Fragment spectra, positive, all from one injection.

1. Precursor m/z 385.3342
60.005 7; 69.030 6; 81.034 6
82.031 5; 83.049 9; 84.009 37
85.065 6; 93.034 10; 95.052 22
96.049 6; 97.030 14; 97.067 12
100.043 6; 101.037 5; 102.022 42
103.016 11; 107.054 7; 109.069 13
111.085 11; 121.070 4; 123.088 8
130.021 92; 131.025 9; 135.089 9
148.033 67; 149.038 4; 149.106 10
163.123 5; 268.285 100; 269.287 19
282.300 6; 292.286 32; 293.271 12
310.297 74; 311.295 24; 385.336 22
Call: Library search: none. No formula scored well. Low-mass fragments fit 163.123 C10H15N2+, 93.034 C6H5O+, 85.065 C5H9O+, 83.049 C5H7O+, 81.034 C5H5O+. It comes off at 327 s.

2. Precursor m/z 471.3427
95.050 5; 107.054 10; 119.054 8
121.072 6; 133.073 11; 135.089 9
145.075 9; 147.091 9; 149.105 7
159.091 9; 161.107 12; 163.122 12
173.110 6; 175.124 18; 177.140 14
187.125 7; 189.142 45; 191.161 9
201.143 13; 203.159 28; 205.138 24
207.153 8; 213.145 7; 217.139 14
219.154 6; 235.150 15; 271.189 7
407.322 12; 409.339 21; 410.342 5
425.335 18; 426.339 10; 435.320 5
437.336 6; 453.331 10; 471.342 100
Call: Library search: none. No formula scored well. Neutral losses: H2O to 453.331, 2 H2O to 435.320, CH2O2 to 425.335. Low-mass fragments fit 163.122 C10H15N2+, 161.107 C10H13N2+, 147.091 C9H11N2+. It comes off at 310 s.

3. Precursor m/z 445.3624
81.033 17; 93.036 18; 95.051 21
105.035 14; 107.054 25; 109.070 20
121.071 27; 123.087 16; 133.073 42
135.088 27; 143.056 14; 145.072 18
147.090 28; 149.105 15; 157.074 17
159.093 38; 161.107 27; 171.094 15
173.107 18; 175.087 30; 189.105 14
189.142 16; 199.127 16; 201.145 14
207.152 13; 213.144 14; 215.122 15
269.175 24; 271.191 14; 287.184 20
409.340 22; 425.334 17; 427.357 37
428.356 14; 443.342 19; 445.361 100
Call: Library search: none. No formula scored well. Neutral losses: 2 H2O to 409.340. Low-mass fragments fit 173.107 C11H13N2+, 161.107 C10H13N2+, 81.033 C5H5O+. It comes off at 336 s.

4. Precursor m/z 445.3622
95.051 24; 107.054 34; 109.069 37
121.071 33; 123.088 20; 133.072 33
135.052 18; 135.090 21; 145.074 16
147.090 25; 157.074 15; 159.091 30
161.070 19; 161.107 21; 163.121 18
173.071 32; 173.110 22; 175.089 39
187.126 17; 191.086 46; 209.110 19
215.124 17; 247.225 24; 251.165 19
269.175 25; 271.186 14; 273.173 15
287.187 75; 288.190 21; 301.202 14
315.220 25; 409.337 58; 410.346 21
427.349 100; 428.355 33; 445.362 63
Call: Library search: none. No formula scored well. Low-mass fragments fit 161.107 C10H13N2+. It comes off at 329 s.

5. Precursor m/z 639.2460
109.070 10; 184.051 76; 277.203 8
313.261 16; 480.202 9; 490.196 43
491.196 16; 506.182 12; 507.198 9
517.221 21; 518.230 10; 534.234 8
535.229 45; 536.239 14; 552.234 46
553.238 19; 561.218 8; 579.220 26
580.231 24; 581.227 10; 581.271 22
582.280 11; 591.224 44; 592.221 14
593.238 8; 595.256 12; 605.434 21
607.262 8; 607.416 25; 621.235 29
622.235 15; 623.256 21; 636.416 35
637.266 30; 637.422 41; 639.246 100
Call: The ion is C35H35N4O8+. It comes off at 337 s.

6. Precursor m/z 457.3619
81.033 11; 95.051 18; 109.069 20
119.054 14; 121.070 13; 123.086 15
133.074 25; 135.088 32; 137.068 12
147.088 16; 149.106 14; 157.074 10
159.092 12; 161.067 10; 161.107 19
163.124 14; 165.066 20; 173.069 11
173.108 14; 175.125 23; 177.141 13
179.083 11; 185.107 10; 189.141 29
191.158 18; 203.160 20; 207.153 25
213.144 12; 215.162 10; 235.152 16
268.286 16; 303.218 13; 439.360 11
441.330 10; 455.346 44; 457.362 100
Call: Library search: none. No formula scored well. Low-mass fragments fit 173.108 C11H13N2+, 159.092 C10H11N2+, 81.033 C5H5O+. It comes off at 329 s.

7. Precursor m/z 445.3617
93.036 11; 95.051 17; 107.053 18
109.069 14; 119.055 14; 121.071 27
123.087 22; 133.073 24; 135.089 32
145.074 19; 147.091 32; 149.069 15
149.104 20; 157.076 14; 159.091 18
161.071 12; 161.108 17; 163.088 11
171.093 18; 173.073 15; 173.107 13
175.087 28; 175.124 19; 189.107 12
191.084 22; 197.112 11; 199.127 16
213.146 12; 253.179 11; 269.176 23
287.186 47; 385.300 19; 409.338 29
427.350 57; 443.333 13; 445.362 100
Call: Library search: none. No formula scored well. Neutral losses: H2O to 427.350. Low-mass fragments fit 173.107 C11H13N2+, 157.076 C10H9N2+. It comes off at 332 s.

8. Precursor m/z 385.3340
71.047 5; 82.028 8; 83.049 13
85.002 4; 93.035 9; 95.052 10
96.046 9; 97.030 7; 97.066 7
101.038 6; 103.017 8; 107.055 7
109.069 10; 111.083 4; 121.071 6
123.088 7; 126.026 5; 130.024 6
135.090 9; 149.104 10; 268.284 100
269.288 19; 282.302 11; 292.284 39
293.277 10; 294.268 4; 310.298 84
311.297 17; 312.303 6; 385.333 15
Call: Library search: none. No formula scored well. Low-mass fragments fit 101.038 C8H5+, 83.049 C5H7O+, 82.028 C4H4NO+. It comes off at 331 s.

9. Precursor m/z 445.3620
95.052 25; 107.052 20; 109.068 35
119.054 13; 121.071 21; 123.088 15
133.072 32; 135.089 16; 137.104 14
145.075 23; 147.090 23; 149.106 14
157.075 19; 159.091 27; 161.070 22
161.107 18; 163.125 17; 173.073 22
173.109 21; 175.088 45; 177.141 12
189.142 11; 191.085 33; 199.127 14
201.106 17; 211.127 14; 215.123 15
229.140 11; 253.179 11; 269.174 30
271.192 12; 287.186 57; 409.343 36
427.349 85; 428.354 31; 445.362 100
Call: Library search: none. No formula scored well. Neutral losses: H2O to 427.349. Low-mass fragments fit 161.107 C10H13N2+, 161.070 C9H9N2O+. It comes off at 331 s.

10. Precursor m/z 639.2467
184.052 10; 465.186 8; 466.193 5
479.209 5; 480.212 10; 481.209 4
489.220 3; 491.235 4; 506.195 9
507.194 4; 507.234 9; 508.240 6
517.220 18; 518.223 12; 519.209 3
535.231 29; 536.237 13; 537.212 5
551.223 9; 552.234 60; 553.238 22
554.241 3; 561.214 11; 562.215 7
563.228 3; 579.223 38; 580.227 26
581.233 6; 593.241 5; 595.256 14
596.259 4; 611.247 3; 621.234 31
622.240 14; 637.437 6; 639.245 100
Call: Ion C35H35N4O8+, likely [M+H]+ of C35H34N4O8; structure open. It comes off at 333 s.

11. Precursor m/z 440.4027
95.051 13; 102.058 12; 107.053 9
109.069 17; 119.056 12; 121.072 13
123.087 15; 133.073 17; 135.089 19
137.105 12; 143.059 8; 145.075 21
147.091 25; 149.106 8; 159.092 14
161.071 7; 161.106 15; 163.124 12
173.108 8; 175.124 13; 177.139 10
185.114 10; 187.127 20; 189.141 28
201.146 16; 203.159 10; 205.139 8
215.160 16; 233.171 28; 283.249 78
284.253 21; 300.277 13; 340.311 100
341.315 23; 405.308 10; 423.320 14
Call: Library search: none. No formula scored well. Low-mass fragments fit 161.071 C9H9N2O+, 159.092 C10H11N2+. It comes off at 336 s.

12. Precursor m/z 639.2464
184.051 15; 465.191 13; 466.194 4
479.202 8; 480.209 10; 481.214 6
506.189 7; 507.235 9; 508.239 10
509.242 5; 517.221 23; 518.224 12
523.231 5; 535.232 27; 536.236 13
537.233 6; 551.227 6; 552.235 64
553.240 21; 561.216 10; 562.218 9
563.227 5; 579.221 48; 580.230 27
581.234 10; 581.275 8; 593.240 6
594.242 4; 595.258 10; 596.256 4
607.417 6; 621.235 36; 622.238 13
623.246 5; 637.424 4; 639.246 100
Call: Ion C35H35N4O8+, likely [M+H]+ of C35H34N4O8; structure open. It comes off at 335 s.

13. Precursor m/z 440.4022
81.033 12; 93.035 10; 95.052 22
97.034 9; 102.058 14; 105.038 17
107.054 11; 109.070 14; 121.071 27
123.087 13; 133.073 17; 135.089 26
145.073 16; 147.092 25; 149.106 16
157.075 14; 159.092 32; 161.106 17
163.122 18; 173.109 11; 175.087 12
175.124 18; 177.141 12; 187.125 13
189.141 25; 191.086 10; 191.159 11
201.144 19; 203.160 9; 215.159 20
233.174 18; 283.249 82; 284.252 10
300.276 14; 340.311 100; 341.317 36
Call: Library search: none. No formula scored well. Low-mass fragments fit 147.092 C9H11N2+, 81.033 C5H5O+. It comes off at 338 s.

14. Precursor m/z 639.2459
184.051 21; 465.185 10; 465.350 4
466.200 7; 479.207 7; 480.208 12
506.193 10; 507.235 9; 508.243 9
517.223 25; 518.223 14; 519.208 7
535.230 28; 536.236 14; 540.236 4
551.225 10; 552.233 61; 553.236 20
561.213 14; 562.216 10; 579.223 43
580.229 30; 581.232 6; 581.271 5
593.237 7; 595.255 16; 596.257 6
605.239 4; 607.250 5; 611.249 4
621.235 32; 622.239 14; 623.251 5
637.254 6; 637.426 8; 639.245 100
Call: Ion C35H35N4O8+, likely [M+H]+ of C35H34N4O8; structure open. It comes off at 334 s.

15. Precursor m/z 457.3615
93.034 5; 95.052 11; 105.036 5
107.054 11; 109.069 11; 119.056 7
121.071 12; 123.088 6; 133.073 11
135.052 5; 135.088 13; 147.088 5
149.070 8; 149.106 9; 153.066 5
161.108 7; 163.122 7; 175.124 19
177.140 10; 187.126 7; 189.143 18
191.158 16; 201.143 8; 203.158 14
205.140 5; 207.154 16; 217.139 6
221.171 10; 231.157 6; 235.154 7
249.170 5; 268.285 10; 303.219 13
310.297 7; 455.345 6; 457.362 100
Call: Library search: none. No formula scored well. Low-mass fragments fit 153.066 C7H9N2O2+. It comes off at 325 s.

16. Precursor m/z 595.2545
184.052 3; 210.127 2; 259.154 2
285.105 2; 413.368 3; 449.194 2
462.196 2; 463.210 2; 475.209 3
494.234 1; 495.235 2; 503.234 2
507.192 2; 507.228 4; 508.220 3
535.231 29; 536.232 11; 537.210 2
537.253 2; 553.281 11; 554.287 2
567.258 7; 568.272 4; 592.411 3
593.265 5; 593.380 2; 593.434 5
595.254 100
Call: Tentative composition C34H35N4O6+. A better scan would help confirm this. It comes off at 345 s.

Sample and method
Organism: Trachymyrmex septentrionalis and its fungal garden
Instrument: impact HD
This injection: material: fungus garden; extract: dichloromethane:methanol 2:1; latitude and longitude as deposited: 35.86 N, 78.76 W
Study: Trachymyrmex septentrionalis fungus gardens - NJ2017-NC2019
Keywords: Trachymyrmex septentrionalis, Fungus garden, Fungus-growing ants
Repository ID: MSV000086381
